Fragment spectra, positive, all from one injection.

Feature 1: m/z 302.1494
LOW ABUNDANCE: [116.0720 [C5H10NO2+] / 142.0654 [C10H8N+] / 142.1253 / 195.1141 [C10H15N2O2+] / 197.1022 / 247.0844]
LESS ABUNDANT: [120.0813 [C8H10N+] / 129.1031 [C6H13N2O+] / 144.0841 / 170.0631 / 211.0893 / 283.1050]
ABUNDANT: [132.0815 [C9H10N+] / 159.0908 [C10H11N2+]]
-> [M+H]+ of C16H19N3O3; a weak lead is trp-pro, NC(Cc1c[nH]c2ccccc12)C(=O)N1CCCC1C(=O)O or something close to it. Likely class: Carboxylic acids and derivatives. (p = 0.56). RT 159 s.
Ranked candidates for C16H19N3O3 [M+H]+: trp-pro, NC(Cc1c[nH]c2ccccc12)C(=O)N1CCCC1C(=O)O (0.23) | other (0.77)

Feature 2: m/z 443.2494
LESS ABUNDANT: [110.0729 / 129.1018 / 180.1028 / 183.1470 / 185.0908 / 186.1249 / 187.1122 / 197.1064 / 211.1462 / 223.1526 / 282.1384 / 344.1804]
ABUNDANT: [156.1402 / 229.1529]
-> Ion formula probably C20H35N4O7+. This spectrum alone may not be enough to confirm it. RT 164 s.

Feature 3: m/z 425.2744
LESS ABUNDANT: [129.1022 [C6H13N2O+] / 136.0753 [C8H10NO+] / 183.1137 [C9H15N2O2+] / 197.1318 [C15H17+] / 209.0980 [C15H13O+] / 216.1443 / 223.1430 [C12H19N2O2+] / 229.1554 [C11H21N2O3+] / 313.1953 / 331.2217 [C16H31N2O5+]]
ABUNDANT: [183.1507 [C10H19N2O+] / 211.1436 [C11H19N2O2+] / 215.1398 [C10H19N2O3+] / 312.1902 [C15H26N3O4+]]
-> Ion C21H37N4O5+, likely [M+H]+ of C21H36N4O5; structure open. Likely class: Polypeptides. This scan alone may not settle the call. (p = 0.91). RT 170 s.
Ranked candidates for C21H36N4O5 [M+H]+: CCC(C)C(N)C(=O)N1CCCC1C(=O)N1CCCC1C(=O)NC(C(=O)O)C(C)C (in silico) (0.08) | CC(C)CC(N)C(=O)N1CCCC1C(=O)N1CCCC1C(=O)NC(C(=O)O)C(C)C (in silico) (0.05) | other (0.87)

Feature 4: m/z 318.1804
LOW ABUNDANCE: [110.0708 [C5H8N3+] / 120.0798 [C8H10N+] / 144.0773 [C5H10N3O2+] / 147.0890 / 153.0681 / 169.0737 / 183.0899 / 189.0755 / 205.0984 [C11H13N2O2+] / 270.1576]
LESS ABUNDANT: [129.1031 [C6H13N2O+] / 146.0602 [C9H8NO+] / 159.0899]
ABUNDANT: [188.0711 [C11H10NO2+]]
-> Ion formula probably C17H24N3O3+. Likely class: Carboxylic acids and derivatives. (p = 0.57). RT 170 s.

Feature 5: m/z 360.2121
LESS ABUNDANT: [110.0699 / 129.1050 / 132.1043 / 155.1208 / 166.0892 / 188.0732 / 213.0942]
ABUNDANT: [141.1038 [C7H13N2O+] / 183.1127 [C9H15N2O2+] / 187.1062 / 201.1237 [C9H17N2O3+] / 212.0944 / 229.1183 [C10H17N2O4+] / 247.1288 [C10H19N2O5+]]
-> Ion C16H30N3O6+, likely [M+H]+ of C16H29N3O6; structure open. (p = 0.78). RT 172 s.
Ranked candidates for C16H29N3O6 [M+H]+: Asp-Ile-Ile, CCC(C)C(NC(=O)C(NC(=O)C(N)CC(=O)O)C(C)CC)C(=O)O (0.15) | Asp-Ile-Leu, CCC(C)C(NC(=O)C(N)CC(=O)O)C(=O)NC(CC(C)C)C(=O)O (0.09) | Leu-Asp-Leu, CC(C)CC(N)C(=O)NC(CC(=O)O)C(=O)NC(CC(C)C)C(=O)O (0.06) | Asp-Leu-Ile, CCC(C)C(NC(=O)C(CC(C)C)NC(=O)C(N)CC(=O)O)C(=O)O (0.05) | Asp-Leu-Leu, CC(C)CC(NC(=O)C(CC(C)C)NC(=O)C(N)CC(=O)O)C(=O)O (0.05) | other (0.60)

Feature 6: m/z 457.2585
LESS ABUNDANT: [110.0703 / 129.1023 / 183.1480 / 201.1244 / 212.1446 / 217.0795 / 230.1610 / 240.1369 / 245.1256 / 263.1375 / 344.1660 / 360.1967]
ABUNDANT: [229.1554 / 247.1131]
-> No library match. No confident formula. RT 173 s.

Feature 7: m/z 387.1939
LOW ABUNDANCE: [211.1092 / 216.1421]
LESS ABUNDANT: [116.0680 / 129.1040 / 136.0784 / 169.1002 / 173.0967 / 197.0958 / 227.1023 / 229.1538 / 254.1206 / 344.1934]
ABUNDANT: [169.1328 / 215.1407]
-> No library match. Ranked ion formulas (unconfirmed): C18H31N2O5S+, score 0.09. By mass alone: 129.1040 C6H13N2O+. RT 174 s.

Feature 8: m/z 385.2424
LOW ABUNDANCE: [110.0689 / 140.0730 / 153.0697 [C12H9+] / 197.0561 [C8H9N2O4+] / 227.1331 / 273.1739]
LESS ABUNDANT: [129.1018 [C6H13N2O+] / 135.0898 / 136.0777 / 143.1217 / 169.1420 / 197.0942 [C9H13N2O3+] / 229.1534 [C11H21N2O3+]]
ABUNDANT: [215.1399 [C10H19N2O3+]]
-> Ion C18H33N4O5+, likely [M+H]+ of C18H32N4O5; structure open. This scan alone may not settle the call. (p = 0.82). RT 176 s.
Ranked candidates for C18H32N4O5 [M+H]+: CCC(C)C(NC(=O)C1CCCN1C(=O)CNC(=O)C(N)C(C)C)C(=O)O (in silico) (0.07) | CC(C)CC(NC(=O)C1CCCN1C(=O)CNC(=O)C(N)C(C)C)C(=O)O (in silico) (0.04) | other (0.89)

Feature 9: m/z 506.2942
LESS ABUNDANT: [126.0559 [C6H8NO2+] / 167.1229 / 169.1373 / 183.1528 / 195.1142 [C10H15N2O2+] / 199.1182 [C8H15N4O2+] / 213.0915 [C14H13O2+] / 294.1780 [C10H24N5O5+] / 311.1843 [C17H27O5+] / 408.2351]
ABUNDANT: [197.1268 / 213.1224 / 310.1770 [C15H24N3O4+] / 407.2272 [C20H31N4O5+]]
-> Ion C25H40N5O6+, likely [M+H]+ of C25H39N5O6; structure open. Likely class: Polypeptides. This scan alone may not settle the call. (p = 0.91). RT 177 s.
Ranked candidates for C25H39N5O6 [M+H]+: CC(C)C(N)C(=O)N1CCCC1C(=O)N1CCCC1C(=O)N1CCCC1C(=O)N1CCCC1C(=O)O (in silico) (0.18) | other (0.82)

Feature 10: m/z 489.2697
LOW ABUNDANCE: [195.1133 [C10H15N2O2+] / 229.1149 [C5H17N4O6+] / 262.1218]
LESS ABUNDANT: [129.1045 / 137.0781 / 159.0755 [C6H11N2O3+] / 173.1297 [C8H17N2O2+] / 183.1519 / 230.1559 / 233.1308 [C13H17N2O2+] / 261.1252 [C14H17N2O3+] / 326.2020]
ABUNDANT: [136.0761 [C8H10NO+] / 229.1541 [C11H21N2O3+]]
-> Ion formula probably C25H37N4O6+. (p = 0.68). RT 179 s.
Ranked candidates for C25H36N4O6 [M+H]+: CC(C)CC(NC(=O)C1CCCN1C(=O)C1CCCN1C(=O)C(N)Cc1ccc(O)cc1)C(=O)O (in silico) (0.11) | CCC(C)C(NC(=O)C1CCCN1C(=O)C1CCCN1C(=O)C(N)Cc1ccc(O)cc1)C(=O)O (in silico) (0.03) | other (0.86)

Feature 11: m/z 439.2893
LOW ABUNDANCE: [129.1015 [C6H13N2O+] / 155.1127 / 194.1177 [C11H16NO2+] / 195.1159 [C15H15+] / 201.1198 / 207.1128 [C11H15N2O2+] / 212.1515 / 226.1516 / 230.1596 / 327.2008 [C15H27N4O4+]]
LESS ABUNDANT: [183.1493 [C10H19N2O+] / 211.1424 [C6H19N4O4+]]
ABUNDANT: [229.1538 [C11H21N2O3+] / 326.2064 [C16H28N3O4+]]
-> Ion C22H39N4O5+, likely [M+H]+ of C22H38N4O5; structure open. Likely class: Polypeptides. This scan alone may not settle the call. (p = 0.93). RT 188 s.
Ranked candidates for C22H38N4O5 [M+H]+: CC(C)CC(N)C(=O)N1CCCC1C(=O)N1CCCC1C(=O)NC(CC(C)C)C(=O)O (0.11) | CCC(C)C(N)C(=O)N1CCCC1C(=O)N1CCCC1C(=O)NC(CC(C)C)C(=O)O (in silico) (0.06) | CCC(C)C(N)C(=O)N1CCCC1C(=O)N1CCCC1C(=O)NC(C(=O)O)C(C)CC (in silico) (0.05) | CCC(C)C(NC(=O)C1CCCN1C(=O)C1CCCN1C(=O)C(N)CC(C)C)C(=O)O (in silico) (0.03) | other (0.75)

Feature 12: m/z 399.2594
LOW ABUNDANCE: [115.9599 / 127.0836 / 129.1023 [C6H13N2O+] / 130.1040 / 133.9698 / 142.1263 / 144.1178 / 187.1158 / 229.0977 / 247.9314]
LESS ABUNDANT: [143.1214 / 183.1467 / 230.1563]
ABUNDANT: [229.1551 [C11H21N2O3+]]
-> Ion C19H35N4O5+, likely [M+H]+ of C19H34N4O5; structure open. (p = 0.88). RT 193 s.
Ranked candidates for C19H34N4O5 [M+H]+: CCC(C)C(NC(=O)C1CCCN1C(=O)C(NC(=O)C(C)N)C(C)C)C(=O)O (0.22) | CCC(C)C(NC(=O)C1CCCN1C(=O)C(NC(=O)CN)C(C)CC)C(=O)O (in silico) (0.04) | other (0.74)

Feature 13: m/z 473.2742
LOW ABUNDANCE: [152.0799 / 184.1528 / 201.1221 [C9H17N2O3+] / 239.1194 [C15H15N2O+] / 242.2065 / 257.0645 / 326.2059 [C16H28N3O4+]]
LESS ABUNDANT: [183.1486 [C10H19N2O+] / 211.1441 [C11H19N2O2+] / 229.1558 [C11H21N2O3+] / 264.1439 / 361.1972]
ABUNDANT: [263.1391 [C14H19N2O3+] / 360.1894]
-> Ion C25H37N4O5+, likely [M+H]+ of C25H36N4O5; structure open. Likely class: Polypeptides. This scan alone may not settle the call. (p = 0.93). RT 198 s.
Ranked candidates for C25H36N4O5 [M+H]+: CCC(C)C(N)C(=O)N1CCCC1C(=O)N1CCCC1C(=O)NC(Cc1ccccc1)C(=O)O (in silico) (0.06) | CC(C)CC(N)C(=O)N1CCCC1C(=O)N1CCCC1C(=O)NC(Cc1ccccc1)C(=O)O (in silico) (0.05) | other (0.89)

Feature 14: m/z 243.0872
LOW ABUNDANCE: [103.0534 [C8H7+] / 145.0763 [C9H9N2+] / 157.0666 / 171.0713 / 173.0906 / 188.0624 / 200.0855 / 202.1082]
LESS ABUNDANT: [199.0760 / 217.0788]
ABUNDANT: [172.0865 [C10H10N3+] / 198.0696 / 216.0771 [C11H10N3O2+] / 243.0873 [C12H11N4O2+ precursor]]
-> [M+H]+ of C12H10N4O2, probably lumichrome, Cc1cc2nc3[nH]c(=O)[nH]c(=O)c3nc2cc1C. Likely class: Pteridines and derivatives. (p = 0.85). RT 200 s.
Ranked candidates for C12H10N4O2 [M+H]+: lumichrome, Cc1cc2nc3[nH]c(=O)[nH]c(=O)c3nc2cc1C (0.85) | other (0.15)

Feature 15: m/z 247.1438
LOW ABUNDANCE: [100.0762 [C5H10NO+] / 118.0701 / 124.0868 / 130.0625 / 155.0037 / 155.0794 / 157.0985 [C7H13N2O2+] / 158.9989]
LESS ABUNDANT: [103.0563 / 131.0862 [C10H11+] / 142.0733 / 175.1288]
ABUNDANT: [120.0818 [C8H10N+] / 174.1267 [C12H16N+]]
-> Ion formula probably C14H19N2O2+. (p = 0.64). RT 203 s.

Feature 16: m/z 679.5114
LOW ABUNDANCE: [228.1552 / 339.2708 / 453.3488 [C24H45N4O4+]]
LESS ABUNDANT: [114.0916 [C6H12NO+] / 209.1696 / 322.2491 [C18H32N3O2+] / 341.2408 [C13H33N4O6+] / 435.3282 [C19H43N6O5+] / 548.4124 / 566.4258 [C30H56N5O5+] / 622.0308 / 662.5005]
ABUNDANT: [661.5041 [C36H65N6O5+] / 679.5095 [C36H67N6O6+ precursor]]
-> Ion formula probably C36H67N6O6+. (p = 0.81). RT 207 s.

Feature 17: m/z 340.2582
LOW ABUNDANCE: [96.0785 / 129.1084 / 181.0967 [C9H13N2O2+] / 210.1719 / 227.1821 [C17H23+] / 229.1639 / 323.1224]
LESS ABUNDANT: [113.1088 [C6H13N2+] / 115.0941 / 209.1408 / 226.1831 / 322.2472 [C18H32N3O2+]]
ABUNDANT: [114.0922 [C6H12NO+] / 209.1677]
-> Ion formula probably C18H34N3O3+. This scan alone may not settle the call. (p = 0.81). RT 208 s.

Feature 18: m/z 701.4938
LOW ABUNDANCE: [99.0985 / 141.1069 / 169.0969 [C8H13N2O2+] / 170.1000 / 201.0571 / 229.1581 / 284.1436 / 303.1603 / 368.2268 [C15H31N5NaO4+] / 622.0134]
LESS ABUNDANT: [283.1387 / 302.1462 / 644.0139]
ABUNDANT: [701.4927 [C36H66N6NaO6+ precursor]]
-> Ion formula probably C36H66N6NaO6+. Another ion of the same compound would help confirm this. (p = 0.78). RT 208 s.

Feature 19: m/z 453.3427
LOW ABUNDANCE: [341.2448 [C18H33N2O4+]]
LESS ABUNDANT: [96.0774 / 227.1709 / 229.1558 [C11H21N2O3+] / 321.2623 / 339.2708 / 435.3392 / 436.3271 / 453.3411 [C24H45N4O4+ precursor]]
ABUNDANT: [114.0914 [C6H12NO+] / 209.1656 [C12H21N2O+] / 226.1873 / 228.1637 / 322.2465]
-> The ion is C24H45N4O4+. Likely class: Lactams. This scan alone may not settle the call. (p = 0.97). RT 219 s.

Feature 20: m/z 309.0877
LOW ABUNDANCE: [95.0922 / 120.0813 / 180.0876 / 206.0495 / 208.0730 / 263.0281 / 281.0894]
LESS ABUNDANT: [206.0805 / 207.1020 / 234.0788 / 235.0879 [C15H11N2O+] / 264.0827 / 282.0996]
ABUNDANT: [263.0815 [C16H11N2O2+]]
-> Ion C17H13N2O4+, likely [M+H]+ of C17H12N2O4; structure open. This scan alone may not settle the call. (p = 0.74). RT 230 s.
Ranked candidates for C17H12N2O4 [M+H]+: Flazin, O=C(O)c1cc2c([nH]c3ccccc32)c(-c2ccc(CO)o2)n1 (0.34) | O=C(O)CN1C(=O)c2ccccc2N2C(=O)c3ccccc3C12 (0.06) | other (0.60)

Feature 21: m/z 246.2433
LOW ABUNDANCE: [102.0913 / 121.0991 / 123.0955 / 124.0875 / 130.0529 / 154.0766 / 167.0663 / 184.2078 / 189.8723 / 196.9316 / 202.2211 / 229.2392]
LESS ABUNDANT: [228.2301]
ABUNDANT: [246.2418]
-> Ion formula probably C14H32NO2+. This scan alone may not settle the call. RT 255 s.

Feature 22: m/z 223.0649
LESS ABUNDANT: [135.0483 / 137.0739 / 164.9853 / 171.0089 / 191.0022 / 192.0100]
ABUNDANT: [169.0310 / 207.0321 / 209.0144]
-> Reads as metal adduct ion. (p = 0.67). RT 278 s.

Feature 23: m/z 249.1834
LOW ABUNDANCE: [105.0764 / 130.0797 / 132.9917 / 133.9723 / 138.0623 / 148.0833 / 155.9791 / 159.0837 / 193.0906 / 233.1321]
LESS ABUNDANT: [137.0609 [C8H9O2+] / 194.1293 / 249.1858 [C16H25O2+ precursor]]
ABUNDANT: [193.1213 [C12H17O2+]]
-> [M+H]+ of C16H24O2; best candidate, uncertain: 3',5'-Bis(tert-butyl)-4'-hydroxyacetophenone, CC(=O)c1cc(C(C)(C)C)c(O)c(C(C)(C)C)c1. This scan alone may not settle the call. (p = 0.62). RT 363 s.
Ranked candidates for C16H24O2 [M+H]+: 3',5'-Bis(tert-butyl)-4'-hydroxyacetophenone, CC(=O)c1cc(C(C)(C)C)c(O)c(C(C)(C)C)c1 (0.62) | other (0.38)

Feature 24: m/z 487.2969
LOW ABUNDANCE: [264.0431 / 265.0454 / 321.1074 / 337.1230 / 346.1612 / 377.1732 / 416.1930 / 432.2389]
LESS ABUNDANT: [320.1082 / 376.1755 / 431.2307]
ABUNDANT: [263.0461 [C13H12O4P+] / 319.1098 [C17H20O4P+] / 375.1714 [C21H28O4P+]]
-> [M+H]+ of C29H43O4P; best candidate, uncertain: CC(C)(C)c1cc2c(c(C(C)(C)C)c1)OP(=O)(O)Oc1c(cc(C(C)(C)C)cc1C(C)(C)C)C2. (p = 0.57). RT 412 s.
Ranked candidates for C29H43O4P [M+H]+: CC(C)(C)c1cc2c(c(C(C)(C)C)c1)OP(=O)(O)Oc1c(cc(C(C)(C)C)cc1C(C)(C)C)C2 (0.57) | other (0.43)

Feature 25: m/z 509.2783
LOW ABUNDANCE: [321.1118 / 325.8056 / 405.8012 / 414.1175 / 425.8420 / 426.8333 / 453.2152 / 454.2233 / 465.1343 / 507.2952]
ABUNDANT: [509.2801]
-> Ion formula probably C29H43NaO4P+. Another ion of the same compound would help confirm this. RT 413 s.

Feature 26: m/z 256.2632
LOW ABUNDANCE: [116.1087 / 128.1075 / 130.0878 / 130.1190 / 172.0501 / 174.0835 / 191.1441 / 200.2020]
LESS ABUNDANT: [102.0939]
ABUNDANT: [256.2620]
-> Ion C16H34NO+, likely [M+H]+ of C16H33NO; structure open. RT 429 s.

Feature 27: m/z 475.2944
LOW ABUNDANCE: [223.0312 / 224.9995 / 252.0486 / 253.0190 / 275.0876 / 281.0674 / 308.1070 / 365.1587 / 381.1857 / 419.2307]
LESS ABUNDANT: [364.1760]
ABUNDANT: [251.0470 [C12H12O4P+] / 307.1103 [C16H20O4P+] / 363.1683]
-> Ion C28H44O4P+, likely [M+H]+ of C28H43O4P; structure open. Likely class: Organic phosphoric acids and derivatives. This scan alone may not settle the call. (p = 0.84). RT 430 s.
Ranked candidates for C28H43O4P [M+H]+: bis(2,4-ditert-butylphenyl) hydrogen phosphate, CC(C)(C)c1ccc(OP(=O)(O)Oc2ccc(C(C)(C)C)cc2C(C)(C)C)c(C(C)(C)C)c1 (0.30) | bis(2,6-ditert-butylphenyl) hydrogen phosphate, CC(C)(C)c1cccc(C(C)(C)C)c1OP(=O)(O)Oc1c(C(C)(C)C)cccc1C(C)(C)C (0.06) | CC(C)(C)CC(C)(C)c1ccc(OP(=O)(O)Oc2ccc(C(C)(C)CC(C)(C)C)cc2)cc1 (0.03) | bis(3,5-ditert-butylphenyl) hydrogen phosphate, CC(C)(C)c1cc(OP(=O)(O)Oc2cc(C(C)(C)C)cc(C(C)(C)C)c2)cc(C(C)(C)C)c1 (0.03) | other (0.58)

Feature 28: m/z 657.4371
LOW ABUNDANCE: [107.0528 / 416.1863 / 433.1858 [C23H29O8+]]
LESS ABUNDANT: [161.0806 [C7H13O4+] / 163.1109 [C11H15O+] / 219.1770 / 259.1672 / 268.1251 / 324.1910 / 415.1742 [C23H27O7+] / 471.2348 [C27H35O7+] / 527.3022 [C31H43O7+]]
ABUNDANT: [267.1227 [C14H19O5+] / 323.1832 [C25H23+]]
-> [M+H]+ of C39H60O8; best candidate, uncertain: CC(C)(C)c1cc(CCC(=O)OCC(CO)(CO)COC(=O)CCc2cc(C(C)(C)C)c(O)c(C(C)(C)C)c2)cc(C(C)(C)C)c1O. Likely class: Benzene and substituted derivatives. (p = 0.63). RT 445 s.
Ranked candidates for C39H60O8 [M+H]+: CC(C)(C)c1cc(CCC(=O)OCC(CO)(CO)COC(=O)CCc2cc(C(C)(C)C)c(O)c(C(C)(C)C)c2)cc(C(C)(C)C)c1O (0.63) | CC(C)(C)c1cc(CCC(=O)OCC(C)(COC(=O)CCc2cc(C(C)(C)C)c(O)c(C(C)(C)C)c2)C(O)O)cc(C(C)(C)C)c1O (0.07) | other (0.30)

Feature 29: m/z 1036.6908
LESS ABUNDANT: [342.2046 / 370.2591 / 554.3679 / 596.4272]
ABUNDANT: [201.1220 / 227.1763 [C12H23N2O2+] / 328.1904 / 352.2484 / 441.2698 / 465.3294 / 483.3440 / 685.4515 / 686.4496 / 1036.6881 [C53H94N7O13+ precursor]]
-> [M+H]+ of C53H93N7O13; a weak lead is CC(C)CCCCCCCCCCC1OC(=O)C(CC(C)C)NC(=O)C(CC(C)C)NC(=O)C(CC(=O)O)NC(=O)C(C(C)C)NC(=O)C(CC(C)C)NC(=O)C(CC(C)C)NC(=O)C(CCC(=O)O)NC1=O or something close to it. Likely class: Peptidomimetics. (p = 0.52). RT 467 s.
Ranked candidates for C53H93N7O13 [M+H]+: Surfactin C, CC(C)CCCCCCCCCC1CC(O)=NC(CCC(=O)O)C(O)=NC(CC(C)C)C(O)=NC(CC(C)C)C(O)=NC(C(C)C)C(O)=NC(CC(=O)O)C(O)=NC(CC(C)C)C(O)=NC(CC(C)C)C(=O)O1 (0.30) | CC(C)CCCCCCCCCCC1OC(=O)C(CC(C)C)NC(=O)C(CC(C)C)NC(=O)C(CC(=O)O)NC(=O)C(C(C)C)NC(=O)C(CC(C)C)NC(=O)C(CC(C)C)NC(=O)C(CCC(=O)O)NC1=O (0.13) | CCC(C)CCCCCCCCC1CC(O)=NC(CCC(=O)O)C(O)=NC(CC(C)C)C(O)=NC(CC(C)C)C(O)=NC(C(C)C)C(O)=NC(CC(=O)O)C(O)=NC(CC(C)C)C(O)=NC(CC(C)C)C(=O)O1 (0.04) | CCCCCCCCCCCCC1CC(=O)NC(CCC(=O)O)C(=O)NC(CC(C)C)C(=O)NC(CC(C)C)C(=O)NC(C(C)C)C(=O)NC(CC(=O)O)C(=O)NC(CC(C)C)C(=O)NC(CC(C)C)C(=O)O1 (0.04) | CCC(C)CCCCCCCCC1CC(=O)NC(CCC(=O)O)C(=O)NC(CC(C)C)C(=O)NC(CC(C)C)C(=O)NC(C(C)C)C(=O)NC(CC(=O)O)C(=O)NC(CC(C)C)C(=O)NC(C(C)CC)C(=O)O1 (0.03) | other (0.46)

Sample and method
Organism: Bacillus subtilis
Acquired on: maXis
Study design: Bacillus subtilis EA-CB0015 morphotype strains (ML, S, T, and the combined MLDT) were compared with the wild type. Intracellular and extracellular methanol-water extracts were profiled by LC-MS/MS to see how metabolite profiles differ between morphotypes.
Strain: EA-CB0015
Genotype: morphotype ML
Project: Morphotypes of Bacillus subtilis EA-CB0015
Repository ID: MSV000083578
